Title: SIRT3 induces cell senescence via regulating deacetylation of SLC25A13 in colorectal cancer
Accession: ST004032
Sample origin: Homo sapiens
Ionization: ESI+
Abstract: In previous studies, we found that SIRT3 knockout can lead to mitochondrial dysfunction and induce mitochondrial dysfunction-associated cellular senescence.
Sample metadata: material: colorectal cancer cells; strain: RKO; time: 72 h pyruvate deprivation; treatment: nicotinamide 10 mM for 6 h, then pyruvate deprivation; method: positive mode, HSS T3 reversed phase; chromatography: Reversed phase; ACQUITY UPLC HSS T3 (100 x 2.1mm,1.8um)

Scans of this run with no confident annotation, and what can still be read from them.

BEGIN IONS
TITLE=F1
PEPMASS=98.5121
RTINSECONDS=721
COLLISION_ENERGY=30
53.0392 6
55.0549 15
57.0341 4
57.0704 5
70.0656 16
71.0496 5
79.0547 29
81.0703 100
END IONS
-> No confident formula. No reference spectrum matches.

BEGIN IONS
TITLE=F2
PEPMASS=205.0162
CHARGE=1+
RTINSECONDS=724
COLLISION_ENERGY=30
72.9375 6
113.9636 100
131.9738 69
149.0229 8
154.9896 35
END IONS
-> Reads as inorganic or metal-containing ion.

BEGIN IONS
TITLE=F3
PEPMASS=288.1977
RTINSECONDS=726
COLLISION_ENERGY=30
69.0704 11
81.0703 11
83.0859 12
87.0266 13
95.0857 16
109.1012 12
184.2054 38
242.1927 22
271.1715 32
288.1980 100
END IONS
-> [M+H]+ of C15H29NO2S; a weak lead is 2-undecyl-1,3-thiazolidine-4-carboxylic Acid, CCCCCCCCCCCC1NC(C(=O)O)CS1 or something close to it. Likely class: Carboxylic acids and derivatives.
Chance of each structure for C15H29NO2S [M+H]+: 2-undecyl-1,3-thiazolidine-4-carboxylic Acid, CCCCCCCCCCCC1NC(C(=O)O)CS1 (57%); 2-undecan-2-yl-1,3-thiazolidine-4-carboxylic acid, CCCCCCCCCC(C)C1NC(C(=O)O)CS1 (10%); none of these (33%)
Peak assignments: m/z 288.1980 C15H30NO2S+ (precursor); m/z 271.1715 C15H27O2S+; m/z 242.1927 C14H28NS+; m/z 184.2054 C12H26N+; m/z 109.1012 C8H13+; m/z 95.0857 C7H11+; m/z 87.0266 C4H7S+; m/z 83.0859 C6H11+; m/z 81.0703 C6H9+; m/z 69.0704 C5H9+

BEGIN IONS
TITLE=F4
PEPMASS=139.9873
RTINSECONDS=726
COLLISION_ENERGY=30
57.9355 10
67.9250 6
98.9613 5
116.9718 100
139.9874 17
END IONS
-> Reads as inorganic or metal-containing ion.

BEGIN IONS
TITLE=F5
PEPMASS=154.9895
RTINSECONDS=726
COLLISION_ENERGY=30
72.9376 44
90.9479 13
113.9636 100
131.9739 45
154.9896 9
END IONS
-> Reads as inorganic or metal-containing ion.

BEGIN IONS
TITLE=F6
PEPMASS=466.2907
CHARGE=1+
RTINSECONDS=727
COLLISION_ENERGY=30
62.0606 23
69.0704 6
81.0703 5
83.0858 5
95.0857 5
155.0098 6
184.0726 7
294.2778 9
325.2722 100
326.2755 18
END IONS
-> Ion formula C22H45NO7P+; adduct and structure open.

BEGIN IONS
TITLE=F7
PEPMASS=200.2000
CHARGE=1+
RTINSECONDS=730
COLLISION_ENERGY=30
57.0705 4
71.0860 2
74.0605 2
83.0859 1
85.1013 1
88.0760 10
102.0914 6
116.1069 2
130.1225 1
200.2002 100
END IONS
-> [M+H]+ of C12H25NO; probably Dodecanamide, CCCCCCCCCCCC(N)=O or a near isomer. Likely class: Fatty Acyls.
Chance of each structure for C12H25NO [M+H]+: Dodecanamide, CCCCCCCCCCCC(N)=O (81%); none of these (19%)
Peak assignments: m/z 200.2002 C12H26NO+ (precursor); m/z 130.1225 C7H16NO+; m/z 116.1069 C6H14NO+; m/z 102.0914 C5H12NO+; m/z 88.0760 C4H10NO+; m/z 85.1013 C6H13+; m/z 83.0859 C6H11+; m/z 74.0605 C3H8NO+; m/z 71.0860 C5H11+; m/z 57.0705 C4H9+

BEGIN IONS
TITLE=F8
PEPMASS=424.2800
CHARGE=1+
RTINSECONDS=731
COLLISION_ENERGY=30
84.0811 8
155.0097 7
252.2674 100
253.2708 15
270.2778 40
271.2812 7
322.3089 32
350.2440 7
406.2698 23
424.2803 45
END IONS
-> Ion formula C20H43NO6P+; adduct and structure open.

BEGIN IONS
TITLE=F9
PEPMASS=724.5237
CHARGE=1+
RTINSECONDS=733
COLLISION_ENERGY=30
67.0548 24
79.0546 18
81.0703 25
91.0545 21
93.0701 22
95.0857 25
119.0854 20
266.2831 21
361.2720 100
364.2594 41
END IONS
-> Ion formula C41H75NO7P+; adduct and structure open. Likely class: Glycerophospholipids.
Peak assignments: m/z 364.2594 C22H36O4+•; m/z 119.0854 C9H11+; m/z 95.0857 C7H11+; m/z 93.0701 C7H9+; m/z 91.0545 C7H7+; m/z 81.0703 C6H9+; m/z 79.0546 C6H7+; m/z 67.0548 C5H7+

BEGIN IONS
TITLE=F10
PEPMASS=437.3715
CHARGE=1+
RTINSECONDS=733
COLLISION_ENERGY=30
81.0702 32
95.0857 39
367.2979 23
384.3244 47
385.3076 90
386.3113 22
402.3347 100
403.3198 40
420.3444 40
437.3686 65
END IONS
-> By mass alone: 95.0857 C7H11+, 81.0702 C6H9+. No confident formula. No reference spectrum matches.

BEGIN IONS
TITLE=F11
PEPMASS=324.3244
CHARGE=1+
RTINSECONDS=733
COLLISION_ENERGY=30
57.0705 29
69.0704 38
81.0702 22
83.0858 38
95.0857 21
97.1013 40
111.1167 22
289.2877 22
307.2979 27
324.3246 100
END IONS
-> Likely the lipid FA 21:1 amide (C21H41NO, [M+H]+).
Peak assignments: m/z 324.3246 C21H42NO+ (precursor); m/z 111.1167 C8H15+; m/z 97.1013 C7H13+; m/z 95.0857 C7H11+; m/z 83.0858 C6H11+; m/z 81.0702 C6H9+; m/z 69.0704 C5H9+; m/z 57.0705 C4H9+

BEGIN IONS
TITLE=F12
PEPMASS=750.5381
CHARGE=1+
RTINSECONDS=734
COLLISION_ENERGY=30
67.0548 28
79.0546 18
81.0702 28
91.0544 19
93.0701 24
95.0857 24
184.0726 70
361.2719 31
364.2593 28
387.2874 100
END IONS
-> Ion formula C43H77NO7P+; adduct and structure open.
Peak assignments: m/z 364.2593 C22H36O4+•; m/z 184.0726 C5H15NO4P+; m/z 95.0857 C7H11+; m/z 93.0701 C7H9+; m/z 91.0544 C7H7+; m/z 81.0702 C6H9+; m/z 79.0546 C6H7+; m/z 67.0548 C5H7+

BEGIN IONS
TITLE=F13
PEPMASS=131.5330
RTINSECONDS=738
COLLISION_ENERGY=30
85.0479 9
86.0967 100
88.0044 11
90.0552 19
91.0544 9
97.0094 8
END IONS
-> No confident formula. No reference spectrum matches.

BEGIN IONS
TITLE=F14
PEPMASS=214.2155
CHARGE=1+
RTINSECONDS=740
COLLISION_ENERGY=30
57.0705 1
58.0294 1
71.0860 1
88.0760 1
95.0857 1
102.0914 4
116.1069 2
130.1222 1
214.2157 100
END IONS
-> [M+H]+ of C13H27NO; a weak lead is N-methyldodecanamide, CCCCCCCCCCCC(=O)NC or something close to it. Likely class: Fatty Acyls.
Chance of each structure for C13H27NO [M+H]+: N-methyldodecanamide, CCCCCCCCCCCC(=O)NC (54%); Tridecanamide, CCCCCCCCCCCCC(N)=O (9%); none of these (37%)
Peak assignments: m/z 214.2157 C13H28NO+ (precursor); m/z 130.1222 C7H16NO+; m/z 116.1069 C6H14NO+; m/z 102.0914 C5H12NO+; m/z 95.0857 C7H11+; m/z 88.0760 C4H10NO+; m/z 71.0860 C5H11+; m/z 58.0294 C2H4NO+; m/z 57.0705 C4H9+

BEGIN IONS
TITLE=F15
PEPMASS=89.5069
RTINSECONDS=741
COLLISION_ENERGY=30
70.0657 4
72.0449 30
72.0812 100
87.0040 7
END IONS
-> No confident formula. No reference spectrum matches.

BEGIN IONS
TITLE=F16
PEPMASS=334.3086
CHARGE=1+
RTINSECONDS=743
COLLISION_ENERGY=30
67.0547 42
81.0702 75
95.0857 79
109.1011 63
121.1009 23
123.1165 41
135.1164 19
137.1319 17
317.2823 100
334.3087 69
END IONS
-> Ion formula C22H40NO+; adduct and structure open. Likely class: Fatty Acyls.
Peak assignments: m/z 334.3087 C22H40NO+ (precursor); m/z 137.1319 C10H17+; m/z 135.1164 C10H15+; m/z 123.1165 C9H15+; m/z 121.1009 C9H13+; m/z 109.1011 C8H13+; m/z 95.0857 C7H11+; m/z 81.0702 C6H9+; m/z 67.0547 C5H7+

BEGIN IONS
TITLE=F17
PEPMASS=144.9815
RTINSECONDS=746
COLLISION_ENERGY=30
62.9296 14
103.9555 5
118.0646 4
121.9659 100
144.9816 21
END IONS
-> Reads as inorganic or metal-containing ion.

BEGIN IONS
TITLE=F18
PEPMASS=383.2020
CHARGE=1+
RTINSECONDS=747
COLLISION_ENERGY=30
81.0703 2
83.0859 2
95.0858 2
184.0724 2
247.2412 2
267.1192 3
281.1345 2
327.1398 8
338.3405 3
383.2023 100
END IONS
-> Ion formula C18H32NaO7+; adduct and structure open. Likely class: Carboxylic acids and derivatives. This scan alone may not settle the call.
Peak assignments: m/z 383.2023 C18H32NaO7+ (precursor); m/z 267.1192 C12H20NaO5+; m/z 184.0724 C9H12O4+•; m/z 95.0858 C7H11+; m/z 83.0859 C6H11+; m/z 81.0703 C6H9+

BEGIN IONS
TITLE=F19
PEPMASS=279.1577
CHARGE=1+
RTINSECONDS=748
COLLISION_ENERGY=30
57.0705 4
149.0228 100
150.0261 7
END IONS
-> [M+H]+ of C16H22O4; a weak lead is Dibutyl phthalate, CCCCOC(=O)c1ccccc1C(=O)OCCCC or something close to it. Likely class: Benzene and substituted derivatives.
Chance of each structure for C16H22O4 [M+H]+: Dibutyl phthalate, CCCCOC(=O)c1ccccc1C(=O)OCCCC (55%); Diisobutyl phthalate, CC(C)COC(=O)c1ccccc1C(=O)OCC(C)C (11%); none of these (34%)
Peak assignments: m/z 149.0228 C8H5O3+; m/z 57.0705 C4H9+

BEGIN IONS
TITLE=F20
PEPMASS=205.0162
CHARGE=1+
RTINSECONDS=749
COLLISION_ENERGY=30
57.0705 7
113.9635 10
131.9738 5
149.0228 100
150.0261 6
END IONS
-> Reads as inorganic or metal-containing ion. This scan alone may not settle the call.

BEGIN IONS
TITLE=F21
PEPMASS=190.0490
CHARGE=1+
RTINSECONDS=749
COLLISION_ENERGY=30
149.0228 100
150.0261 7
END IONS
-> Best ion formula, uncertain: C10H8NO3+.
Peak assignments: m/z 149.0228 C8H5O3+

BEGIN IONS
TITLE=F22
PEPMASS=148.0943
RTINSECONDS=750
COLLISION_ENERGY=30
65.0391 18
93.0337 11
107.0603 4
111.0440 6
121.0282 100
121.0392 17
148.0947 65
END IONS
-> Best ion formula, uncertain: C9H11N2+. What was isolated is the M+1 isotope of that ion. The spectrum may be mixed.

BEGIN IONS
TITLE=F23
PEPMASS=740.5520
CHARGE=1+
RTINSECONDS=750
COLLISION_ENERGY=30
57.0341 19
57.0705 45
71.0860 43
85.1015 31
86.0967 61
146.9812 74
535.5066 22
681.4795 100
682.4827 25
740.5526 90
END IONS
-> Ion formula C40H80NNaO7P+; adduct and structure open.
Peak assignments: m/z 740.5526 C40H80NNaO7P+ (precursor); m/z 146.9812 C2H5NaO4P+; m/z 86.0967 C5H12N+; m/z 85.1015 C6H13+; m/z 71.0860 C5H11+; m/z 57.0705 C4H9+; m/z 57.0341 C3H5O+

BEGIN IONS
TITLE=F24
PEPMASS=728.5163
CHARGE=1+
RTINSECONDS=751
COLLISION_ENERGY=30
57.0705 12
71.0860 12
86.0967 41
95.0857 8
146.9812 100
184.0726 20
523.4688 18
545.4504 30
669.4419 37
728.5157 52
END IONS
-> Ion C38H76NNaO8P+, likely [M+Na]+ of C38H76NO8P; structure open. Likely class: Glycerophospholipids.
Peak assignments: m/z 728.5157 C38H76NNaO8P+ (precursor); m/z 523.4688 C31H64NaO4+; m/z 146.9812 C2H5NaO4P+; m/z 95.0857 C7H11+; m/z 86.0967 C5H12N+; m/z 71.0860 C5H11+; m/z 57.0705 C4H9+

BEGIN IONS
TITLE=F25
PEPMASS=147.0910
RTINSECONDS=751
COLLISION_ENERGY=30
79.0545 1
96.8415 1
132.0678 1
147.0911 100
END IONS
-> Ion formula C9H11N2+; adduct and structure open.
Chance of each structure for C9H10N2 [M+H]+: 2,6-dimethyl-1H-benzimidazole, Cc1ccc2nc(C)[nH]c2c1 (6%); Dimethylbenzimidazole, Cc1cc2nc[nH]c2cc1C (6%); none of these (88%)
Peak assignments: m/z 147.0911 C9H11N2+ (precursor); m/z 132.0678 C8H8N2+•; m/z 79.0545 C6H7+

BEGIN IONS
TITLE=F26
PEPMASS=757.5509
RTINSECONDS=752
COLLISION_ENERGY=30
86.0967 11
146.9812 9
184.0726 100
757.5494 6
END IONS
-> Tentatively the lipid PC 34:3 (C42H78NO8P, [M+H]+). What was isolated is the M+1 isotope of that ion.

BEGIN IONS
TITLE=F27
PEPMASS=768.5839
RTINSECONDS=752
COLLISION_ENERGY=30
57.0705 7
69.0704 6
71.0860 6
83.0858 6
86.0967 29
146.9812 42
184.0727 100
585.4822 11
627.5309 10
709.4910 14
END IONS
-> Best ion formula, uncertain: C44H83NO7P+. Likely class: Glycerophospholipids. The spectrum may be mixed.
Peak assignments: m/z 184.0727 C5H15NO4P+; m/z 86.0967 C5H12N+; m/z 83.0858 C6H11+; m/z 71.0860 C5H11+; m/z 69.0704 C5H9+; m/z 57.0705 C4H9+

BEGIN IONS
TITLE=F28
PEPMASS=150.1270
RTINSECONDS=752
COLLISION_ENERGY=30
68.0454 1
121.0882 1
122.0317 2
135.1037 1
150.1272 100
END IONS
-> Ion formula C10H16N+; adduct and structure open.

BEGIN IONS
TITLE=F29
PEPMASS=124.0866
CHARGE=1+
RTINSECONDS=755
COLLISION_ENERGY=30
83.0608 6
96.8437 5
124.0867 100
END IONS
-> Ion formula C6H10N3+; adduct and structure open. This scan alone may not settle the call.
Peak assignments: m/z 124.0867 C6H10N3+ (precursor); m/z 83.0608 C4H7N2+

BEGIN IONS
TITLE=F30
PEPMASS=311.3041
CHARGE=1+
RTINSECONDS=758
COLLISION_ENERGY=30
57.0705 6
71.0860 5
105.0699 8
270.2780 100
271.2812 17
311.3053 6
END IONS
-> Ion formula C19H39N2O+; adduct and structure open. Another ion of the same compound would help confirm this.

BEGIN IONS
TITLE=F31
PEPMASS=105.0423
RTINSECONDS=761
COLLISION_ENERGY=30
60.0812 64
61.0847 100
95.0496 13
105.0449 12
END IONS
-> Best ion formula, uncertain: C4H6N2Na+. Another ion of the same compound would help confirm this.

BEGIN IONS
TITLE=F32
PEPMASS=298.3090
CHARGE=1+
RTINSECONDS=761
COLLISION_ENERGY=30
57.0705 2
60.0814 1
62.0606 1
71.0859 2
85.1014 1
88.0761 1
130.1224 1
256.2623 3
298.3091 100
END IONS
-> Ion formula C19H40NO+; adduct and structure open.
Peak assignments: m/z 298.3091 C19H40NO+ (precursor); m/z 130.1224 C7H16NO+; m/z 88.0761 C4H10NO+; m/z 85.1014 C6H13+; m/z 71.0859 C5H11+; m/z 62.0606 C2H8NO+; m/z 60.0814 C3H10N+; m/z 57.0705 C4H9+

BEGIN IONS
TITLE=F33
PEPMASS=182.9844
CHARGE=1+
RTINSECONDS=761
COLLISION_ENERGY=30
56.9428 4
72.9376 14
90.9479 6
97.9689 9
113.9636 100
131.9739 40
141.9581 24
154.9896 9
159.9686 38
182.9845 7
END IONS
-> Reads as inorganic or metal-containing ion.

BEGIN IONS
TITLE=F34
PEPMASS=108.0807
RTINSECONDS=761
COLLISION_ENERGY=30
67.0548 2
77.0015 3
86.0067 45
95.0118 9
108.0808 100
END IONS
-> Ion formula C7H10N+; adduct and structure open. This scan alone may not settle the call.
